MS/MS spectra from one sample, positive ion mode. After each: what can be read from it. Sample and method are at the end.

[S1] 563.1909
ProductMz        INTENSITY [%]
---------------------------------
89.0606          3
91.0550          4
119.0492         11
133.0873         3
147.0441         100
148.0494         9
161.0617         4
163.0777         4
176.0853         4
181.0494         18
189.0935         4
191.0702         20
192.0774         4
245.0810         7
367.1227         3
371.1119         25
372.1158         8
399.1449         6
Best ion formula, uncertain: C31H31O10+. RT 295 s.
Peak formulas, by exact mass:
399.1449 C22H23O7+ loss of C9H8O3
371.1119 C20H19O7+ loss of C11H12O3
245.0810 C14H13O4+
191.0702 C11H11O3+
181.0494 C9H9O4+
147.0441 C9H7O2+
119.0492 C8H7O+

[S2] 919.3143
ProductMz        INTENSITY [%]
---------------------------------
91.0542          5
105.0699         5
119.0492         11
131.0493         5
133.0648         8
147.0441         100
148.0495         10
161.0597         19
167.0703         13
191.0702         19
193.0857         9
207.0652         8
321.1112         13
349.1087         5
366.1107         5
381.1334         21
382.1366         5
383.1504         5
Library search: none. No formula scored well. Small ions: 105.0699 C8H9+, 91.0542 C7H7+. RT 296 s.

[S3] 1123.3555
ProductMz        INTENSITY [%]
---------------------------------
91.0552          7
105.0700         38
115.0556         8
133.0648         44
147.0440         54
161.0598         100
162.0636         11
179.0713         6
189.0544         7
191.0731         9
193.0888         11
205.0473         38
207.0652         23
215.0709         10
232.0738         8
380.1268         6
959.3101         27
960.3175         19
Best ion formula, uncertain: C60H60NaO20+. RT 297 s.
Peak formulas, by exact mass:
215.0709 C13H11O3+
207.0652 C11H11O4+
205.0473 C9H10NaO4+
189.0544 C11H9O3+
161.0598 C10H9O2+
147.0440 C9H7O2+
133.0648 C9H9O+
105.0700 C8H9+
91.0552 C7H7+

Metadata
Species: Zea mays with Bacillus subtilis
MS platform: Q-Exactive
Preparation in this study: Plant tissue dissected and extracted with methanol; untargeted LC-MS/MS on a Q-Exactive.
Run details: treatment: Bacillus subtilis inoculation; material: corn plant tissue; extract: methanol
Study: Corn-Bacillus Interaction V
Keywords: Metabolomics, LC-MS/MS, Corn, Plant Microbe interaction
